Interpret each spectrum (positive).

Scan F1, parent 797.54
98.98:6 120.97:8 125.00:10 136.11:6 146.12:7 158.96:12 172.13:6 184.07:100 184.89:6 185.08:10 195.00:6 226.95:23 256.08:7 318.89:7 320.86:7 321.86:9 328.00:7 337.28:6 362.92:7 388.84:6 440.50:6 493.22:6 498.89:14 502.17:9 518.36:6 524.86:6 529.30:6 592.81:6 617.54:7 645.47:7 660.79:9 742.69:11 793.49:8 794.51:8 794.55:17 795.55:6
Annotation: A weak lead: SM 38:6;O5, C43H77N2O9P, [M+H]+. Elutes at 11.1 min.

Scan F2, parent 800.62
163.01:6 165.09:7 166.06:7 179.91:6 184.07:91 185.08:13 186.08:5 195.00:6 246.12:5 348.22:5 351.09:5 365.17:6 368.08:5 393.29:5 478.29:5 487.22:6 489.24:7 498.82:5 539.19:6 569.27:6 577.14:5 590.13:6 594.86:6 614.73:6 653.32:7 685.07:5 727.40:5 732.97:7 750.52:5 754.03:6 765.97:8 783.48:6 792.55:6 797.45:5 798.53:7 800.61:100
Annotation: Tentative composition C45H87NO8P+. Elutes at 6.6 min.

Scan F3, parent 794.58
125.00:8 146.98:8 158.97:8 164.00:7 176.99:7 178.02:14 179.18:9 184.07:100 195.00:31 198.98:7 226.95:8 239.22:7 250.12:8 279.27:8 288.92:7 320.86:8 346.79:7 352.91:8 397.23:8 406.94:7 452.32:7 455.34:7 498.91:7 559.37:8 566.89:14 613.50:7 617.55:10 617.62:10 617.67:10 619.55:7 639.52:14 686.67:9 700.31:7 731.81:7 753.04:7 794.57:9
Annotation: Tentative composition C45H81NO8P+. Elutes at 10.1 min.

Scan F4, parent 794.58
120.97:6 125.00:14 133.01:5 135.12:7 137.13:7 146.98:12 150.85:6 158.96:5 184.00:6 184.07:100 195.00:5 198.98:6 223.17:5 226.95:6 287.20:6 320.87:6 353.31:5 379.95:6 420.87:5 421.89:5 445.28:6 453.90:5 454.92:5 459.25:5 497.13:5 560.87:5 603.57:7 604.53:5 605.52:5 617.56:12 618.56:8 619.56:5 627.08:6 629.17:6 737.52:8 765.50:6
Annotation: C45H81NO8P+; most likely C45H80NO8P as [M+H]+. No structure assigned. Elutes at 9.1 min.

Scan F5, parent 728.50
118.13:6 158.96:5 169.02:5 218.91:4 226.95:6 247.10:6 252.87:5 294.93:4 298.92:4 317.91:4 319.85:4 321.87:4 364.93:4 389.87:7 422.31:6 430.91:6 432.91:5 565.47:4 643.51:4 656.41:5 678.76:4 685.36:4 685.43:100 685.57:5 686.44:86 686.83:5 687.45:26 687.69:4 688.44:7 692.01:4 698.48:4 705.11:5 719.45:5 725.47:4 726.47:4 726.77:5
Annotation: Tentative composition C38H76KNO7P+. Another ion of the same compound would help confirm this. Elutes at 12.1 min.

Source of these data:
Source: Cyanobacteria
MS platform: maXis
Preparation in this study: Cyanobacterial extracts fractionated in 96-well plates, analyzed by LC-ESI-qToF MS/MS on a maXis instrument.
Method: LC-ESI-qToF MS/MS, maXis
Data set: Cyanobacteria
Accession: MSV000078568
